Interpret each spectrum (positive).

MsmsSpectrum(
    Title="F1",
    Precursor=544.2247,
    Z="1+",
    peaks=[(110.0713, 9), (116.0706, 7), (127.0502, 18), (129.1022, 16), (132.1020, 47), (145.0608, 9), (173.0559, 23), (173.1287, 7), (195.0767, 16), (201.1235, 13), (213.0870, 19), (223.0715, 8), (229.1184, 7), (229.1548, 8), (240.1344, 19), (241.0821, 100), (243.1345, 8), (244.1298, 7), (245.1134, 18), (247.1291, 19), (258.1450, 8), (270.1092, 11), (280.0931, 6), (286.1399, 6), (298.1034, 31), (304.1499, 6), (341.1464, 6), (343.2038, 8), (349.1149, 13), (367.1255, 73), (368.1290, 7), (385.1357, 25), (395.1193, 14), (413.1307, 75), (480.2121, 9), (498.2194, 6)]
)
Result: Candidate ion formulas, none certain: C22H34N5O11+ (100% of fragment height). Low-mass fragments fit 145.0608 C5H9N2O3+, 132.1020 C6H14NO2+, 127.0502 C5H7N2O2+, 116.0706 C5H10NO2+, 110.0713 C5H8N3+. Retention time: 129 s.

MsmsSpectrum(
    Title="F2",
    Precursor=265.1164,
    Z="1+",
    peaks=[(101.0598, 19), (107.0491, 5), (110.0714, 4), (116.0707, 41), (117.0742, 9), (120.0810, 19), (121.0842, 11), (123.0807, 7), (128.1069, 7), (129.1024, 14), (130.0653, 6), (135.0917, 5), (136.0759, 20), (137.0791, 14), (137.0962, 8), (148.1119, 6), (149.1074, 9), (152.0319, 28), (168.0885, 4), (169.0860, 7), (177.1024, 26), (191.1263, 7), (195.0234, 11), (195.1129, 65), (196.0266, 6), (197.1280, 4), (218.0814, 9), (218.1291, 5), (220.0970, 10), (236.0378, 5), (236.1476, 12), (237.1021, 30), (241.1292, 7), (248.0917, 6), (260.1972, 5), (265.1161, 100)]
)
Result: Low-mass fragments fit 149.1074 C9H13N2+, 148.1119 C10H14N+, 137.0962 C9H13O+, 136.0759 C8H10NO+, 135.0917 C8H11N2+, 129.1024 C6H13N2O+, 123.0807 C8H11O+, 120.0810 C8H10N+, 116.0707 C5H10NO2+, 101.0598 C5H9O2+. Retention time: 129 s.

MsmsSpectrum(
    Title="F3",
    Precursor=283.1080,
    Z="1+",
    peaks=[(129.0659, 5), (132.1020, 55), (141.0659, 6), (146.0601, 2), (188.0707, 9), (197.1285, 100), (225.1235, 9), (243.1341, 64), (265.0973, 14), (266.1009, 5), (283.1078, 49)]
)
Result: Tentative composition C16H15N2O3+. A better scan would help confirm this. Some main peaks are unassigned, so the spectrum may be mixed. Retention time: 129 s.

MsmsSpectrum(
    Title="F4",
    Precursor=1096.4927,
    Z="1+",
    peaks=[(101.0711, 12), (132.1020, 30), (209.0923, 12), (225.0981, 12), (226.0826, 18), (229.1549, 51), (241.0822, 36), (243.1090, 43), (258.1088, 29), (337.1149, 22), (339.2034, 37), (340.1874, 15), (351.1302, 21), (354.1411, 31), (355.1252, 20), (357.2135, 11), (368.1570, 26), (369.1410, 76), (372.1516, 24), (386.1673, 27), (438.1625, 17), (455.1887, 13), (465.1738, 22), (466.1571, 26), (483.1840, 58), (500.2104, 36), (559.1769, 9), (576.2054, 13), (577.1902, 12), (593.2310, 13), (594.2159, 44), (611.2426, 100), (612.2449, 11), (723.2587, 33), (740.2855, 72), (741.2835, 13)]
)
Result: Low-mass fragments fit 132.1020 C6H14NO2+, 101.0711 C4H9N2O+. Retention time: 133 s.

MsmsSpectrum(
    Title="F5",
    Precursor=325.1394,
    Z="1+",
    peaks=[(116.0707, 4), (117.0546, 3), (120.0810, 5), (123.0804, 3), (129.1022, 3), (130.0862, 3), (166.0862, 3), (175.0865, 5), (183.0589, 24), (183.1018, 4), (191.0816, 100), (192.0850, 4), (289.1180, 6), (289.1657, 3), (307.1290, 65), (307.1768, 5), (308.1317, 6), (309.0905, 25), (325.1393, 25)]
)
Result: Tentatively Quinoxalinedione + 2Methyl +, Cc1cc2[nH]c(=O)c(=O)n(CC(O)C(O)C(O)CO)c2cc1C (C15H20N2O6, [M+H]+). Retention time: 135 s.
Peak assignments: m/z 120.0810 C8H10N+ | m/z 175.0865 C10H11N2O+ | m/z 191.0816 C10H11N2O2+ | m/z 289.1180 C15H17N2O4+ (loss of 2 H2O) | m/z 307.1290 C15H19N2O5+ (loss of H2O) | m/z 325.1393 C15H21N2O6+ (precursor)
Possible structures for C15H20N2O6 [M+H]+ (probability): 0.55 Quinoxalinedione + 2Methyl +, Cc1cc2[nH]c(=O)c(=O)n(CC(O)C(O)C(O)CO)c2cc1C | 0.04 CC1NC(=O)c2ccccc2N(CC(O)C(O)C(O)CO)C1=O | 0.04 Cc1cc2[nH]c(=O)c(=O)[nH]c2c(CC(O)C(O)C(O)CO)c1C | 0.37 not listed

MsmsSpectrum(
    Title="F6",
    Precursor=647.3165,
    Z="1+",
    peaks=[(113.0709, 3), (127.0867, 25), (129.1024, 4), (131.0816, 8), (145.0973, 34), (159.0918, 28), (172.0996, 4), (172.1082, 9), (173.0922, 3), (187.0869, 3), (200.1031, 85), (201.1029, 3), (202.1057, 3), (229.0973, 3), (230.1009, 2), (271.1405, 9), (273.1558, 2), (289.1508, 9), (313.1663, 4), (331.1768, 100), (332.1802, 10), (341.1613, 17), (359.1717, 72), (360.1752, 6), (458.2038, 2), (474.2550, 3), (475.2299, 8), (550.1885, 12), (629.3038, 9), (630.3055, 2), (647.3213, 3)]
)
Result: Low-mass fragments fit 159.0918 C10H11N2+, 145.0973 C6H13N2O2+, 131.0816 C5H11N2O2+, 127.0867 C6H11N2O+. Retention time: 136 s.

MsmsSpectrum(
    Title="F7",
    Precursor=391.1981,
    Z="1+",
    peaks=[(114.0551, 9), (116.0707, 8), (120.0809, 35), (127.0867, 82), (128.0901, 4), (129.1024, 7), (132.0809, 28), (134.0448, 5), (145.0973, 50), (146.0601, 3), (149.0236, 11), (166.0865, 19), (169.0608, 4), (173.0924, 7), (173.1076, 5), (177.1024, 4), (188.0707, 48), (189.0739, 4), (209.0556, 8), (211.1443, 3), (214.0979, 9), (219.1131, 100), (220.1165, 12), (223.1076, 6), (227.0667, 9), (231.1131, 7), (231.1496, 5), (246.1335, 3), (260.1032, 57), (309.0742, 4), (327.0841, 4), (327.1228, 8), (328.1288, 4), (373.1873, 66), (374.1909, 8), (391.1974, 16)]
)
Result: Likely formula C19H26N4O5 ([M+H]+, ion C19H27N4O5+). Retention time: 136 s.
Peak assignments: m/z 114.0551 C5H8NO2+ | m/z 116.0707 C5H10NO2+ | m/z 120.0809 C8H10N+ | m/z 127.0867 C6H11N2O+ | m/z 129.1024 C6H13N2O+ | m/z 132.0809 C9H10N+ | m/z 134.0448 C4H8NO4+ | m/z 145.0973 C6H13N2O2+ | m/z 149.0236 C8H5O3+ | m/z 166.0865 C9H12NO2+ | m/z 173.0924 C7H13N2O3+ | m/z 173.1076 C11H13N2+ | m/z 188.0707 C11H10NO2+ | m/z 209.0556 C9H9N2O4+ | m/z 214.0979 C12H12N3O+ | m/z 219.1131 C12H15N2O2+ | m/z 223.1076 C11H15N2O3+ | m/z 227.0667 C9H11N2O5+ | m/z 231.1131 C13H15N2O2+ | m/z 231.1496 C14H19N2O+ | m/z 260.1032 C13H14N3O3+ | m/z 373.1873 C19H25N4O4+ (loss of H2O) | m/z 391.1974 C19H27N4O5+ (precursor)

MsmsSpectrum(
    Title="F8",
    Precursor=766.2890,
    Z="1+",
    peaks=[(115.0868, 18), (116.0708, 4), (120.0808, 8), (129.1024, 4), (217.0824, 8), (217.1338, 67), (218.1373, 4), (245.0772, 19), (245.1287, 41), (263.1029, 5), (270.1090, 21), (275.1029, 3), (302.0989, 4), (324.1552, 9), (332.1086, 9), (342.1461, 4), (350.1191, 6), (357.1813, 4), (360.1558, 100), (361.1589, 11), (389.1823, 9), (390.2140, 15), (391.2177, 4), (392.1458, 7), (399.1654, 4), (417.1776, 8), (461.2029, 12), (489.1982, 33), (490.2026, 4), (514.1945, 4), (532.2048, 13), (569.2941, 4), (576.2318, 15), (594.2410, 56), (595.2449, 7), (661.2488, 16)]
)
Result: Low-mass fragments fit 120.0808 C8H10N+, 115.0868 C5H11N2O+. Retention time: 138 s.

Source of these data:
Species: Streptomyces sp.
MS platform: Q Exactive
Study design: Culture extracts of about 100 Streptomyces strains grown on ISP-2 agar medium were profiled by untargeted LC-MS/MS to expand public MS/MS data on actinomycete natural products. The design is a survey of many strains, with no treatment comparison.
Run details: method: C18 reversed phase, positive mode DDA, Q Exactive; time: 14 days; medium: ISP-2 agar; material: culture extract; extract: methanol
Dataset: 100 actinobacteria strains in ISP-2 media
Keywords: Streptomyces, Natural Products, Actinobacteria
